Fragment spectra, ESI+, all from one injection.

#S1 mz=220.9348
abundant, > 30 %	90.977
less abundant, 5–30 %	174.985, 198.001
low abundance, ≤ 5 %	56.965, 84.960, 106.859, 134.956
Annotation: Likely inorganic or metal-containing ion. This scan alone may not settle the call. (p = 0.78). RT = 3.2 min

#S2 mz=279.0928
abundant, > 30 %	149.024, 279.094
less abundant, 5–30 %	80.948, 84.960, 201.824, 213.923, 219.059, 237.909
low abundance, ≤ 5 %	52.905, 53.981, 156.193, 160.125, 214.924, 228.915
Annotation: Composition C18H16OP+; not identified further. This scan alone may not settle the call. RT = 3.2 min

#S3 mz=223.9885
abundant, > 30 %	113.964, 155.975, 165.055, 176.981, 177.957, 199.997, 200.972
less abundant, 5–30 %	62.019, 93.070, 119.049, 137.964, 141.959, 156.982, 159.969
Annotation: Likely inorganic or metal-containing ion. (p = 0.80). RT = 2.9 min

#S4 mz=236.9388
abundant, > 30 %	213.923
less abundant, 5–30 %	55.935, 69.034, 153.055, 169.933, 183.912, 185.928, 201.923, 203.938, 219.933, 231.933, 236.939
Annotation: Likely inorganic or metal-containing ion. (p = 0.80). RT = 2.9 min

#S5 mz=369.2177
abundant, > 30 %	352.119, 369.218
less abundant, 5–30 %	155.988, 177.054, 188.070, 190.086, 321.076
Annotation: Tentative composition C22H29N2O3+. This scan alone may not settle the call. RT = 3.1 min

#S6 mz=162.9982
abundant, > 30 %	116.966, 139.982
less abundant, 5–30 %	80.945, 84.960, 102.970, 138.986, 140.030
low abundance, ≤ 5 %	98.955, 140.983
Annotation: Likely inorganic or metal-containing ion. This scan alone may not settle the call. (p = 0.78). RT = 3.1 min

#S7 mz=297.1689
abundant, > 30 %	81.070 [C6H9+], 111.081 [C7H11O+], 220.147 [C14H20O2+•], 232.928
less abundant, 5–30 %	69.070 [C5H9+], 79.055 [C6H7+], 95.049 [C6H7O+], 97.029 [C5H5O2+], 107.086 [C8H11+], 117.070 [C9H9+], 123.080 [C8H11O+], 233.154 [C15H21O2+], 250.938, 279.158 [C16H23O4+]
Annotation: Tentative composition C16H25O5+. (p = 0.53). RT = 3.0 min

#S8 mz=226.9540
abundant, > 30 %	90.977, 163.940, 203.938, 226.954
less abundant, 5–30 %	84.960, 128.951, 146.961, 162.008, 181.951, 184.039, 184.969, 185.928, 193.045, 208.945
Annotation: Likely inorganic or metal-containing ion. (p = 0.80). RT = 3.1 min

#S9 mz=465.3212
abundant, > 30 %	81.070 [C6H9+], 99.080 [C6H11O+], 109.101 [C8H13+], 429.300 [C27H41O4+]
less abundant, 5–30 %	430.299
low abundance, ≤ 5 %	67.055 [C5H7+], 212.131, 271.248, 393.078, 409.050
Annotation: Likely Ecdysone, CC(C(O)CCC(C)(C)O)C1CCC2(O)C3=CC(=O)C4CC(O)C(O)CC4(C)C3CCC12C (C27H44O6, [M+H]+). Class: Steroids and steroid derivatives. (p = 0.73). RT = 2.9 min.
Candidates for C27H44O6 [M+H]+, with the chance of each: Ecdysone, CC(C(O)CCC(C)(C)O)C1CCC2(O)C3=CC(=O)C4CC(O)C(O)CC4(C)C3CCC12C (73%) | CC(C)(O)CCC(O)C(C)(O)C1CCC2C3=CC(=O)C4CC(O)C(O)CC4(C)C3CCC21C (8%) | CC(C(O)CCC(C)(C)O)C1CCC2C3=CC(=O)C4CC(O)C(O)CC4(C)C3C(O)CC21C (6%) | none of these (13%)

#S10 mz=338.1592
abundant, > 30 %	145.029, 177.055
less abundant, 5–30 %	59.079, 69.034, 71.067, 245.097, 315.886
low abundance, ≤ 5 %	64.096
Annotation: Fragments with one fitting formula: 69.034 C4H5O+. Ranked ion formulas (unconfirmed): C17H24NO6+ (score 0.44, explains 56%). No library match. RT = 2.7 min

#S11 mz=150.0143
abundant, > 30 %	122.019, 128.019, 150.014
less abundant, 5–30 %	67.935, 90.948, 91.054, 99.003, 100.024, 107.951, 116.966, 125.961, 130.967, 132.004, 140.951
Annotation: Precursor loses H2O to 132.004, CO to 122.019. No formula scored well. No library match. RT = 3.2 min

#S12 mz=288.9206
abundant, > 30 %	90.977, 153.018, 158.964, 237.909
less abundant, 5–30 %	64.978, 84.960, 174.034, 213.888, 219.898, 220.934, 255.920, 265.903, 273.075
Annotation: Likely inorganic or metal-containing ion. (p = 0.80). RT = 3.0 min

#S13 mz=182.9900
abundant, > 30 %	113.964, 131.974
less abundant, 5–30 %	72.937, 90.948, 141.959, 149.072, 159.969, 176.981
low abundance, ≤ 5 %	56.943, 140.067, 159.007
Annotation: Likely inorganic or metal-containing ion. (p = 0.80). RT = 3.1 min

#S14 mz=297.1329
abundant, > 30 %	111.081 [C7H11O+], 232.928
less abundant, 5–30 %	69.070 [C5H9+], 79.054 [C6H7+], 81.070 [C6H9+], 93.070 [C7H9+], 95.049 [C6H7O+], 97.028 [C5H5O2+], 145.065 [C10H9O+], 205.086 [C12H13O3+], 220.146, 233.154, 250.939, 279.160
Annotation: Tentative composition C15H21O6+. (p = 0.59). RT = 3.0 min

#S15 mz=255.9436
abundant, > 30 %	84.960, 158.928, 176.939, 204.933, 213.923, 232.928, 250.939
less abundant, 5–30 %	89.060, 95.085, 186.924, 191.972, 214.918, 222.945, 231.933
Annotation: Likely inorganic or metal-containing ion. (p = 0.80). RT = 3.2 min

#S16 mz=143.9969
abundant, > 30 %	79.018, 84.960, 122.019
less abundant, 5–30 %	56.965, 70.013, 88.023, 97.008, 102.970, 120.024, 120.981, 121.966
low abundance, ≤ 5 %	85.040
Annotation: Likely inorganic or metal-containing ion. This scan alone may not settle the call. (p = 0.78). RT = 3.2 min

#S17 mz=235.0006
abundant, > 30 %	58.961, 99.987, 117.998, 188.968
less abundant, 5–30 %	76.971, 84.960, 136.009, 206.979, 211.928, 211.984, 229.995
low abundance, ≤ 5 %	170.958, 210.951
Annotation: Likely inorganic or metal-containing ion. (p = 0.80). RT = 2.8 min

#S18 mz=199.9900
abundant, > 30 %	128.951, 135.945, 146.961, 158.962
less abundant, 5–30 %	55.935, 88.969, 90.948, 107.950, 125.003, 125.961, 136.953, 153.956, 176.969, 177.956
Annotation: Likely inorganic or metal-containing ion. (p = 0.80). RT = 3.1 min

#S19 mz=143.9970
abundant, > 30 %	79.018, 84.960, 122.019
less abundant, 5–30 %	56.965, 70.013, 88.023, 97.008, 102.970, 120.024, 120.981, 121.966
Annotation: Likely inorganic or metal-containing ion. This scan alone may not settle the call. (p = 0.78). RT = 2.8 min

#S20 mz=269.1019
abundant, > 30 %	59.050 [C3H7O+], 153.055 [C8H9O3+]
less abundant, 5–30 %	227.939
low abundance, ≤ 5 %	69.034 [C4H5O+], 129.892, 139.039 [C7H7O3+], 201.051
Annotation: Ion C13H17O6+, likely [M+H]+ of C13H16O6; structure open. (p = 0.87). RT = 2.9 min

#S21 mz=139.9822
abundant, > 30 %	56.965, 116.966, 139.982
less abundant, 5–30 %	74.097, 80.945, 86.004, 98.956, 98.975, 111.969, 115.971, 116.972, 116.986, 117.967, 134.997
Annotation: Likely inorganic or metal-containing ion. (p = 0.80). RT = 2.9 min

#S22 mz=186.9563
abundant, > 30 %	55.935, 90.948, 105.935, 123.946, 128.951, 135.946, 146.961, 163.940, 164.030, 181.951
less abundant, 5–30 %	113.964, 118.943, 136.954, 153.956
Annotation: Likely inorganic or metal-containing ion. (p = 0.80). RT = 2.9 min

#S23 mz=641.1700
abundant, > 30 %	317.066 [C16H13O7+]
less abundant, 5–30 %	85.029 [C4H5O2+], 318.068
Annotation: Ion C28H33O17+, likely [M+H]+ of C28H32O17; structure open. Class: Flavonoids. (p = 0.97). RT = 2.8 min.
Candidates for C28H32O17 [M+H]+, with the chance of each: Isorhamnetin 3-gentiobioside, COc1cc(-c2oc3cc(O)cc(O)c3c(=O)c2OC2OC(COC3OC(CO)C(O)C(O)C3O)C(O)C(O)C2O)ccc1O (30%) | Isorhamnetin 3-sophoroside, COc1cc(-c2oc3cc(O)cc(O)c3c(=O)c2OC2OC(CO)C(O)C(O)C2OC2OC(CO)C(O)C(O)C2O)ccc1O (9%) | RH-Mpap, COc1cc(O)c2c(=O)c(OC3OC(CO)C(O)C(O)C3OC3OC(CO)C(O)C(O)C3O)c(-c3ccc(O)c(O)c3)oc2c1 (3%) | none of these (58%)

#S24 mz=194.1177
abundant, > 30 %	135.044 [C8H7O2+], 194.118 [C11H16NO2+ (precursor)]
less abundant, 5–30 %	58.066 [C3H8N+], 58.961
low abundance, ≤ 5 %	99.987, 107.049 [C7H7O+], 136.048, 170.973
Annotation: [M]+ of C11H16NO2; best candidate, uncertain: (4-carboxyphenyl)methyl-trimethylazanium, C[N+](C)(C)Cc1ccc(C(=O)O)cc1. (p = 0.56). RT = 2.9 min.
Candidates for C11H16NO2 [M]+, with the chance of each: (4-carboxyphenyl)methyl-trimethylazanium, C[N+](C)(C)Cc1ccc(C(=O)O)cc1 (56%) | (3-carboxyphenyl)methyl-trimethylazanium, C[N+](C)(C)Cc1cccc(C(=O)O)c1 (6%) | none of these (38%)

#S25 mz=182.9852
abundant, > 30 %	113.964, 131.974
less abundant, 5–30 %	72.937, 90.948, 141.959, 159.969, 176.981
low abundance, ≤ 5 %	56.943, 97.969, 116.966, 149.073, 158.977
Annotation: Likely inorganic or metal-containing ion. (p = 0.80). RT = 2.8 min

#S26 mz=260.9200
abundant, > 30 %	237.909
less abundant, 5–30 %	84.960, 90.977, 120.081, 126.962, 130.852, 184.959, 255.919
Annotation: Likely inorganic or metal-containing ion. (p = 0.80). RT = 3.1 min

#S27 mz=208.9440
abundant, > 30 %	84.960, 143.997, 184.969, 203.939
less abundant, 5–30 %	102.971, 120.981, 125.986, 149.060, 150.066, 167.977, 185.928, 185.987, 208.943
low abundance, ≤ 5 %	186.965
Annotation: Likely inorganic or metal-containing ion. (p = 0.80). RT = 3.2 min

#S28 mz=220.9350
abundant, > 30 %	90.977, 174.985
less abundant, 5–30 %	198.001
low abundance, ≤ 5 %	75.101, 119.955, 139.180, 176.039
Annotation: Likely inorganic or metal-containing ion. This scan alone may not settle the call. (p = 0.78). RT = 2.7 min

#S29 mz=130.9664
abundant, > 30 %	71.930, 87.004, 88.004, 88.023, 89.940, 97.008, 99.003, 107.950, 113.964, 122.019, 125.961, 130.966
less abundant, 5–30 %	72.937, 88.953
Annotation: Probably not a sample metabolite as such: iron adduct ion, FeC2H5NO2+. (p = 0.97). RT = 3.1 min

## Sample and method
Mass spectrometer: Q-Exactive plus
Study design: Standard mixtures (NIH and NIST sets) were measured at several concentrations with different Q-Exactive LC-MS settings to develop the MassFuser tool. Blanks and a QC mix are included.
Dose: concentration level 2
Run type: standard
Method: MS1 resolution 35K, TOP4
Material: NIH standard mixture
Title: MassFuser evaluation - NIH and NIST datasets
